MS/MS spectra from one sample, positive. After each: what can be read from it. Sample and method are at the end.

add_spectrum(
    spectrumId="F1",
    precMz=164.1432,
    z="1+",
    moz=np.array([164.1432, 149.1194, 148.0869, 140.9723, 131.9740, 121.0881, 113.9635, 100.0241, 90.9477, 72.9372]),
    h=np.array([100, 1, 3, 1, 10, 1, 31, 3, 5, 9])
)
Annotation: Reads as inorganic or metal-containing ion. RT 6.4 min.

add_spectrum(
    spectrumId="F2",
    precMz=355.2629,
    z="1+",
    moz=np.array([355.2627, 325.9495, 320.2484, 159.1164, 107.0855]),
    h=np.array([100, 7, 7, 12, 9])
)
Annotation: Main product ions: 159.1164 C12H15+, 107.0855 C8H11+. Tentative composition C24H35O2+. RT 6.3 min.
Structure candidates for C24H34O2 [M+H]+, most likely first: CCC(=O)C1C(C)CC2C3C(=CCC21C)C1(C)CCC(=O)C=C1CC3C: 12% | C=C1C(C)C23CC1(C)C(C)C(C)C2C12C=CC(C)C(C)(C(=O)O1)C2C3C: 5% | 5beta-Chola-3,8(14),11-trien-24-oic Acid, CC(CCC(=O)O)C1CCC2=C3CCC4C=CCCC4(C)C3C=CC21C: 4% | not listed: 79%

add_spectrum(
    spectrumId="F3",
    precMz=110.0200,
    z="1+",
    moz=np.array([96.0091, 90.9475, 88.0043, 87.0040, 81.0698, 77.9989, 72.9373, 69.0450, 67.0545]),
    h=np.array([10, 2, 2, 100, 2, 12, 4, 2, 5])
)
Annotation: Probably not a sample metabolite as such: magnesium adduct ion, MgC2H4N3O+. This scan alone may not settle the call. RT 6.4 min.

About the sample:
Organism: Rattus
Acquired on: Q Exactive
Preparation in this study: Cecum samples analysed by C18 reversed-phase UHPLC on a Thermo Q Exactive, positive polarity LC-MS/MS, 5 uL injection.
Material: cecum
Method: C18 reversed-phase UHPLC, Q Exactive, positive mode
Dataset: SEED - Rat Cecum
Keywords: SEED, CMI, rat, cecum
